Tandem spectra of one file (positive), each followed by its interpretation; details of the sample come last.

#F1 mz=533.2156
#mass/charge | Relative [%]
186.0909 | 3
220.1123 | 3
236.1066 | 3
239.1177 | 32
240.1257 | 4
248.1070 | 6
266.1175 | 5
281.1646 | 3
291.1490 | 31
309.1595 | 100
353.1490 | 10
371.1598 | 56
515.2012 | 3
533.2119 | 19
C26H33N2O10+; most likely C26H32N2O10 as [M+H]+. No structure assigned. Confidence 0.87. Observed at 1.9 min.
Annotated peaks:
533.2119 C26H33N2O10+ precursor
371.1598 C20H23N2O5+
353.1490 C20H21N2O4+
309.1595 C19H21N2O2+
291.1490 C19H19N2O+
266.1175 C17H16NO2+
248.1070 C17H14NO+
239.1177 C15H15N2O+

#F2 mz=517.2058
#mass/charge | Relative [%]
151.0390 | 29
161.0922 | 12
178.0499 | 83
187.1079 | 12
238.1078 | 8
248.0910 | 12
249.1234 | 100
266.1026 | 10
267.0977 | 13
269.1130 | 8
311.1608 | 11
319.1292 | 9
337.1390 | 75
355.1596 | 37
Low-mass fragments fit 161.0922 C6H13N2O3+. Observed at 1.9 min.

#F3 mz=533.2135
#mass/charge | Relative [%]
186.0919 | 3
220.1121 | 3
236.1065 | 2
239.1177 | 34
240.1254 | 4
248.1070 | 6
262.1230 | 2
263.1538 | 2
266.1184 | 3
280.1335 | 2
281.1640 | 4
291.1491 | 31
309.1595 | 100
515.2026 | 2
C26H33N2O10+; most likely C26H32N2O10 as [M+H]+. No structure assigned. Confidence 0.86. Observed at 2.3 min.
Annotated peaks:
309.1595 C19H21N2O2+
291.1491 C19H19N2O+
248.1070 C17H14NO+
239.1177 C15H15N2O+

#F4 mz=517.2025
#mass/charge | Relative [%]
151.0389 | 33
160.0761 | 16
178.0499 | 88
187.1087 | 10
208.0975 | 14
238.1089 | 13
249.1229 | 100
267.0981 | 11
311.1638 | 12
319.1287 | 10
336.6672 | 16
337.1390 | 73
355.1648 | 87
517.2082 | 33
C22H33N2O12+; most likely C22H32N2O12 as [M+H]+. No structure assigned. Confidence 0.74. Observed at 2.4 min.
Annotated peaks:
517.2082 C22H33N2O12+ precursor
355.1648 C20H23N2O4+
337.1390 C16H21N2O6+
319.1287 C16H19N2O5+
311.1638 C20H23O3+
267.0981 C12H15N2O5+
249.1229 C13H17N2O3+
208.0975 C11H14NO3+
187.1087 C8H15N2O3+
178.0499 C9H8NO3+
160.0761 C10H10NO+
151.0389 C8H7O3+

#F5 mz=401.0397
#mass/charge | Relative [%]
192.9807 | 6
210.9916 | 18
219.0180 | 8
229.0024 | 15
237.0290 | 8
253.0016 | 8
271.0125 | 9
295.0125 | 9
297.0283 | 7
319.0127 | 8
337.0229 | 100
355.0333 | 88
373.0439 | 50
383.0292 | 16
Precursor loses H2O to 383.0292, CO to 373.0439, CH2O2 to 355.0333, CH2O2 + H2O to 337.0229. Candidate ion formulas, none certain: C12H19O11P2+ (score 0.67, explains 97%); C13H13N4O9S+ (score 0.17, explains 94%); C17H15NaO8P+ (score 0.14, explains 94%). If right, neutral C12H18O11P2, [M+H]+. Assuming C12H19O11P2+: fragment formulas: 383.0292 C12H17O10P2+, 373.0439 C11H19O10P2+, 355.0333 C11H17O9P2+, 337.0229 C11H15O8P2+, 319.0127 C11H13O7P2+, 297.0283 C9H15O7P2+, 295.0125 C9H13O7P2+, 271.0125 C7H13O7P2+, 253.0016 C7H11O6P2+, 237.0290 C4H15O7P2+, 229.0024 C5H11O6P2+, 219.0180 C4H13O6P2+, 210.9916 C5H9O5P2+, 192.9807 C5H7O4P2+. Observed at 3.0 min.

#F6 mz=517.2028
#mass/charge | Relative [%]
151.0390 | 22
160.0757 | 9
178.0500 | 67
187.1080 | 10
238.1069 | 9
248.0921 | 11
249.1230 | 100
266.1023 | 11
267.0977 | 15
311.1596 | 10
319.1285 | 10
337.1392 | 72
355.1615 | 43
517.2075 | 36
C22H33N2O12+; most likely C22H32N2O12 as [M+H]+. No structure assigned. Confidence 0.76. Observed at 3.1 min.
Annotated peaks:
517.2075 C22H33N2O12+ precursor
355.1615 C14H27O10+
337.1392 C16H21N2O6+
319.1285 C16H19N2O5+
311.1596 C15H23N2O5+
267.0977 C12H15N2O5+
266.1023 C13H16NO5+
249.1230 C13H17N2O3+
248.0921 C13H14NO4+
238.1069 C12H16NO4+
187.1080 C8H15N2O3+
178.0500 C9H8NO3+
160.0757 C10H10NO+
151.0390 C8H7O3+

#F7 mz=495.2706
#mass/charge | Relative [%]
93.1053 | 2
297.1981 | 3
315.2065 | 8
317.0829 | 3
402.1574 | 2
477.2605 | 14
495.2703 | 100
Precursor loses H2O to 477.2605, C6H12O6 to 315.2065. Observed at 3.4 min.

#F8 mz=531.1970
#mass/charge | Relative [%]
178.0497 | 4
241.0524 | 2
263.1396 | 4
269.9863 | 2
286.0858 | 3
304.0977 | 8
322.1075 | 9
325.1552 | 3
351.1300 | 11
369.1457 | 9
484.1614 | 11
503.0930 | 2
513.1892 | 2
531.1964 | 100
Tentative composition C26H31N2O10+. Another ion of the same compound would help confirm this. Confidence 0.53. Observed at 3.4 min.
Annotated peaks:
531.1964 C26H31N2O10+ precursor
513.1892 C26H29N2O9+ (loss of H2O)
484.1614 C25H26NO9+ (loss of CH5NO)
369.1457 C20H21N2O5+
351.1300 C14H23O10+
325.1552 C19H21N2O3+
322.1075 C19H16NO4+
304.0977 C19H14NO3+
286.0858 C19H12NO2+
263.1396 C14H19N2O3+
178.0497 C9H8NO3+

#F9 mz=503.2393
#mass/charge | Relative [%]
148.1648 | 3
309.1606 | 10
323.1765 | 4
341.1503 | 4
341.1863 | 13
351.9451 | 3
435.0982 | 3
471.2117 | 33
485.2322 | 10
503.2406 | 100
C26H35N2O8+; most likely C26H34N2O8 as [M+H]+. No structure assigned. Confidence 0.88. Observed at 3.6 min.
Annotated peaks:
503.2406 C26H35N2O8+ precursor
471.2117 C25H31N2O7+ (loss of CH4O)
341.1863 C20H25N2O3+
341.1503 C19H21N2O4+
323.1765 C20H23N2O2+
309.1606 C19H21N2O2+

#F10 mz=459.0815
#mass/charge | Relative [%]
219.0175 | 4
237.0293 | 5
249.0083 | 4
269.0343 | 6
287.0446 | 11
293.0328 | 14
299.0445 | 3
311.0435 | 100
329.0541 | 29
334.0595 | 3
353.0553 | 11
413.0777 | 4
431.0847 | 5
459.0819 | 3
Reads as metal adduct ion. Confidence 0.81. Observed at 3.6 min.

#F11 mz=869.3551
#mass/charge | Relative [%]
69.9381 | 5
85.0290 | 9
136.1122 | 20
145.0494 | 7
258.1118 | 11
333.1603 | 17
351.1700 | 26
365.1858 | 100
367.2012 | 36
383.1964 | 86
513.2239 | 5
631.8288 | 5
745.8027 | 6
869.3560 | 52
Low-mass fragments fit 136.1122 C9H14N+, 85.0290 C4H5O2+. Observed at 3.7 min.

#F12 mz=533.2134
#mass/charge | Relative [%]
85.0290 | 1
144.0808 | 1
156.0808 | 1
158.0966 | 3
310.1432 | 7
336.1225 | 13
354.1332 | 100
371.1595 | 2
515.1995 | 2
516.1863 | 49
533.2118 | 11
Tentative composition C26H33N2O10+. Confidence 0.68. Observed at 3.7 min.
Annotated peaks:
533.2118 C26H33N2O10+ precursor
516.1863 C26H30NO10+ (loss of NH3)
354.1332 C20H20NO5+
336.1225 C20H18NO4+
310.1432 C19H20NO3+

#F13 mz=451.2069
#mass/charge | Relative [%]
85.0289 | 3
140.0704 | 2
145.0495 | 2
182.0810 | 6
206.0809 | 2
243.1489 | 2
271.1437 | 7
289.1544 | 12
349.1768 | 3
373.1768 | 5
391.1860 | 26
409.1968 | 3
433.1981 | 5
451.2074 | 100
Tentative composition C22H31N2O8+. Confidence 0.61. Observed at 3.7 min.
Annotated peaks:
451.2074 C22H31N2O8+ precursor
433.1981 C22H29N2O7+ (loss of H2O)
409.1968 C20H29N2O7+ (loss of C2H2O)
391.1860 C20H27N2O6+ (loss of C2H4O2)
373.1768 C20H25N2O5+ (loss of C2H6O3)
349.1768 C18H25N2O5+
289.1544 C16H21N2O3+
271.1437 C16H19N2O2+
243.1489 C15H19N2O+
206.0809 C11H12NO3+
182.0810 C9H12NO3+
145.0495 C6H9O4+
140.0704 C7H10NO2+
85.0289 C4H5O2+

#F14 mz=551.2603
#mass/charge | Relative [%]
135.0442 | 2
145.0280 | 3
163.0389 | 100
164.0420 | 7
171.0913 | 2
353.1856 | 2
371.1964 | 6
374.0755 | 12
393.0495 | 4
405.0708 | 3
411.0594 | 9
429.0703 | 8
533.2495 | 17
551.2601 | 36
Tentative composition C30H40NaO8+. Confidence 0.61. Observed at 3.7 min.
Annotated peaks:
551.2601 C30H40NaO8+ precursor
533.2495 C30H38NaO7+ (loss of H2O)
163.0389 C9H7O3+

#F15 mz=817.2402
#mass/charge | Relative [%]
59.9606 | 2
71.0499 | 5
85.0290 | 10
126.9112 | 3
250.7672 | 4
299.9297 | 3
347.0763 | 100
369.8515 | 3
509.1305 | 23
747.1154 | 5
[M+H]+ of C35H44O22; a weak lead is Syringetin 3-rutinoside-7-glucoside, COc1cc(-c2oc3cc(OC4OC(CO)C(O)C(O)C4O)cc(O)c3c(=O)c2OC2OC(COC3OC(C)C(O)C(O)C3O)C(O)C(O)C2O)cc(OC)c1O or something close to it. Likely class: Flavonoids. Confidence 0.52. Observed at 3.7 min.
Annotated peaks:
509.1305 C23H25O13+
347.0763 C17H15O8+
85.0290 C4H5O2+
71.0499 C4H7O+

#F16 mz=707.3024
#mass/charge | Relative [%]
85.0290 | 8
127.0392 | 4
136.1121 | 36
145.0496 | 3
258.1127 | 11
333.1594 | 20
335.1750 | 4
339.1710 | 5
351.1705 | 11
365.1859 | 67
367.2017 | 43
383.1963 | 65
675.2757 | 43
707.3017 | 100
Precursor loses CH4O to 675.2757, C12H20O10 to 383.1963. Low-mass fragments fit 136.1121 C9H14N+, 127.0392 C6H7O3+, 85.0290 C4H5O2+. Candidate ion formulas, none certain: C34H47N2O14+ (score 0.12, explains 100%). Observed at 3.8 min.

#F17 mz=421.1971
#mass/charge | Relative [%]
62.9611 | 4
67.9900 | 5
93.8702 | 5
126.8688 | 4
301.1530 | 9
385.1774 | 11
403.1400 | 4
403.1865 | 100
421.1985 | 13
Tentative composition C21H29N2O7+. Confidence 0.74. Observed at 3.8 min.
Annotated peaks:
421.1985 C21H29N2O7+ precursor
403.1865 C21H27N2O6+ (loss of H2O)
385.1774 C21H25N2O5+ (loss of 2 H2O)

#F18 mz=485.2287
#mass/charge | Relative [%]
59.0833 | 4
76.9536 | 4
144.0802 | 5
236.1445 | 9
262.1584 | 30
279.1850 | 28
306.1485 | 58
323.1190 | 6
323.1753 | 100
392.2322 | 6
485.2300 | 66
Tentative composition C26H33N2O7+. Confidence 0.51. Observed at 3.8 min.
Annotated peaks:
485.2300 C26H33N2O7+ precursor
323.1753 C20H23N2O2+
306.1485 C20H20NO2+
279.1850 C19H23N2+
262.1584 C19H20N+
236.1445 C17H18N+
144.0802 C10H10N+

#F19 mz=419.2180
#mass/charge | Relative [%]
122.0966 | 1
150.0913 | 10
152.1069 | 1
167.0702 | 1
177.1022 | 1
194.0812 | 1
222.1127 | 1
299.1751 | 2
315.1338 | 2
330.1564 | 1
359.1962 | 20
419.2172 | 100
C22H31N2O6+; most likely C22H30N2O6 as [M+H]+. No structure assigned. Confidence 0.72. Observed at 3.8 min.
Annotated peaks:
419.2172 C22H31N2O6+ precursor
359.1962 C20H27N2O4+ (loss of C2H4O2)
315.1338 C17H19N2O4+
299.1751 C18H23N2O2+
222.1127 C12H16NO3+
167.0702 C9H11O3+
152.1069 C9H14NO+
150.0913 C9H12NO+
122.0966 C8H12N+

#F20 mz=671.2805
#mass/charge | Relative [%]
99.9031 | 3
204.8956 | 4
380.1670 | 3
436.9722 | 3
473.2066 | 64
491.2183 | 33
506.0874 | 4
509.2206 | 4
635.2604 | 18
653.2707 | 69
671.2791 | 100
Precursor loses H2O to 653.2707, 2 H2O to 635.2604, C6H12O6 to 491.2183. Candidate ion formulas, none certain: C34H43N2O12+ (score 0.41, explains 80%). Observed at 3.9 min.

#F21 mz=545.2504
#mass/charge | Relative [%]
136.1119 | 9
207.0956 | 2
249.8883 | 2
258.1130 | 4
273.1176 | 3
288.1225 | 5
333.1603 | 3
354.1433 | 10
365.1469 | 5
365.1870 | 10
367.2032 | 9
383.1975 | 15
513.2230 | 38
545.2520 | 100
Precursor loses CH4O to 513.2230, C6H10O5 to 383.1975, C6H12O6 to 365.1870. Low-mass fragments fit 136.1119 C9H14N+. Candidate ion formulas, none certain: C28H37N2O9+ (score 0.12, explains 83%). Observed at 3.9 min.

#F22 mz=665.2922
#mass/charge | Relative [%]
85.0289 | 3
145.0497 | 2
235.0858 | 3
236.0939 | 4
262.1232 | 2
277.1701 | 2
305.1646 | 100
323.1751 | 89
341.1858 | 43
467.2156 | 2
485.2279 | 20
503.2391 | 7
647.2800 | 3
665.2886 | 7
Precursor loses C6H12O6 to 485.2279, C12H20O10 to 341.1858. Candidate ion formulas, none certain: C32H45N2O13+ (score 0.36, explains 100%). Observed at 3.9 min.

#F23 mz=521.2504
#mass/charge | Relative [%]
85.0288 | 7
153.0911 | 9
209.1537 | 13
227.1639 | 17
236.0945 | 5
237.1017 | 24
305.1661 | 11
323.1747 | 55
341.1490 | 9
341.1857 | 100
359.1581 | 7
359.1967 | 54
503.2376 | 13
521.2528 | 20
C26H37N2O9+; most likely C26H36N2O9 as [M+H]+. No structure assigned. Confidence 0.74. Observed at 4.0 min.
Annotated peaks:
521.2528 C26H37N2O9+ precursor
503.2376 C26H35N2O8+ (loss of H2O)
359.1967 C20H27N2O4+
341.1857 C20H25N2O3+
341.1490 C19H21N2O4+
323.1747 C20H23N2O2+
237.1017 C15H13N2O+
227.1639 C13H23O3+
209.1537 C13H21O2+
153.0911 C9H13O2+
85.0288 C4H5O2+

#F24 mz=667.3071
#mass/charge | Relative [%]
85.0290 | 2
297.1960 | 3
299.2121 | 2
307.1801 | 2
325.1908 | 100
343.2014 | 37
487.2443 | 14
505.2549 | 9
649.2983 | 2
Precursor loses C6H12O6 to 487.2443, C12H20O10 to 343.2014. Candidate ion formulas, none certain: C32H47N2O13+ (score 0.34, explains 100%). Observed at 4.0 min.

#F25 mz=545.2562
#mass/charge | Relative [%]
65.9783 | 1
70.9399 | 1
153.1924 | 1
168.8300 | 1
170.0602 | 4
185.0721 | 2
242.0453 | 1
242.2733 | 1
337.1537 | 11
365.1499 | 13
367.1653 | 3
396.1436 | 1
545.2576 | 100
Tentative composition C24H42NaO12+. Another ion of the same compound would help confirm this. Observed at 4.0 min.

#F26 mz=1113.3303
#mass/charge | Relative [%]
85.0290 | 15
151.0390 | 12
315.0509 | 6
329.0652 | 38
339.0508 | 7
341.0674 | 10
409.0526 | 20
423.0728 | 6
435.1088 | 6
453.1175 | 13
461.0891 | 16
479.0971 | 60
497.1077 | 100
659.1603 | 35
Tentative composition C49H61O29+. Another ion of the same compound would help confirm this. Confidence 0.70. Observed at 4.0 min.
Annotated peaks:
659.1603 C31H31O16+
497.1077 C25H21O11+
479.0971 C25H19O10+
461.0891 C25H17O9+
453.1175 C24H21O9+
435.1088 C24H19O8+
423.0728 C22H15O9+
341.0674 C18H13O7+
339.0508 C18H11O7+
329.0652 C17H13O7+
315.0509 C16H11O7+
151.0390 C8H7O3+
85.0290 C4H5O2+

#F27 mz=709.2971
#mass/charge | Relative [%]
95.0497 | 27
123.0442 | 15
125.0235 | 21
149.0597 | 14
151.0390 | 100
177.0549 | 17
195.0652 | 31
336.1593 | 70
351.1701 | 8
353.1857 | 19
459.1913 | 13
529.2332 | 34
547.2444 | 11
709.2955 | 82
Precursor loses C6H10O5 to 547.2444, C6H12O6 to 529.2332. Low-mass fragments fit 125.0235 C6H5O3+, 123.0442 C7H7O2+, 95.0497 C6H7O+. Candidate ion formulas, none certain: C37H45N2O12+ (score 0.09, explains 97%). Observed at 4.1 min.

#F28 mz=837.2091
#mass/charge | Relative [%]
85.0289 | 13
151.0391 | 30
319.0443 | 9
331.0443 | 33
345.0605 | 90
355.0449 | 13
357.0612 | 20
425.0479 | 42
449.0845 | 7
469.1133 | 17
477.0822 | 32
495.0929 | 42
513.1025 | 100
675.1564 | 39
Precursor loses C6H10O5 to 675.1564, C12H20O10 to 513.1025. Low-mass fragments fit 85.0289 C4H5O2+. Observed at 4.1 min.

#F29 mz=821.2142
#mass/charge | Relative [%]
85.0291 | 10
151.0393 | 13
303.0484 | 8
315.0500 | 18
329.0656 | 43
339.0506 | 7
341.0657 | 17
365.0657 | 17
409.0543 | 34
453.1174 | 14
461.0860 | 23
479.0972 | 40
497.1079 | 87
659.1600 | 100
Precursor loses C6H10O5 to 659.1600, C12H20O10 to 497.1079. Low-mass fragments fit 85.0291 C4H5O2+. Observed at 4.1 min.

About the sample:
Species: Catharanthus
Acquired on: Orbitrap Fusion
Material: leaf
Setting: botanical garden, adult live plants
Title: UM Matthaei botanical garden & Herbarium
